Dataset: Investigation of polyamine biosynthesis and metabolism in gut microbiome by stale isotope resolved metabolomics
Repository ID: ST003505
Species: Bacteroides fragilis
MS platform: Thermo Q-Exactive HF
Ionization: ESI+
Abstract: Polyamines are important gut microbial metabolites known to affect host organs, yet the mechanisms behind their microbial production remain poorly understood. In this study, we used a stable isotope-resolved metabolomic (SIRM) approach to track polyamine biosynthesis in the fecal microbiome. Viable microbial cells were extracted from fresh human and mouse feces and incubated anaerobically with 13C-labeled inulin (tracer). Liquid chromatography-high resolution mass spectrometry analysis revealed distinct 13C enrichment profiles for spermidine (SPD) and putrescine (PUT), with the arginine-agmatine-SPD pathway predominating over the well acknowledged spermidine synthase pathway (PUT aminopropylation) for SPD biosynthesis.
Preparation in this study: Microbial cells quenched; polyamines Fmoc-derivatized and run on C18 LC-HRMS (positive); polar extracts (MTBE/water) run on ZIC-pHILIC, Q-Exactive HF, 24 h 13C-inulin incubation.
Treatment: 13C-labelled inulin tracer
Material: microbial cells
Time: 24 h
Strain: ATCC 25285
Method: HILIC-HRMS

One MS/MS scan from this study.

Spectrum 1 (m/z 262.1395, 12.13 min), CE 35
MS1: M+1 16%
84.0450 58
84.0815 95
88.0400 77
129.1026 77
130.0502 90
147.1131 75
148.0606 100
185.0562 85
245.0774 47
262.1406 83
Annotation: [M+H]+ of C10H19N3O5; probably Alpha-Aspartyl-lysine, NCCCCC(NC(=O)C(N)CC(=O)O)C(=O)O or a near isomer. Likely class: Carboxylic acids and derivatives.
Peaks: m/z 262.1406 precursor | m/z 185.0562 C7H9N2O4+ (C3H11NO lost) | m/z 148.0606 C5H10NO4+ (C5H10N2O lost) | m/z 147.1131 C6H15N2O2+ (C4H5NO3 lost) | m/z 130.0502 C5H8NO3+ (C5H12N2O2 lost) | m/z 129.1026 C6H13N2O+ (C4H7NO4 lost) | m/z 88.0400 C3H6NO2+ (C7H14N2O3 lost) | m/z 84.0815 C5H10N+ (C5H10N2O5 lost) | m/z 84.0450 C4H6NO+ (C6H14N2O4 lost)
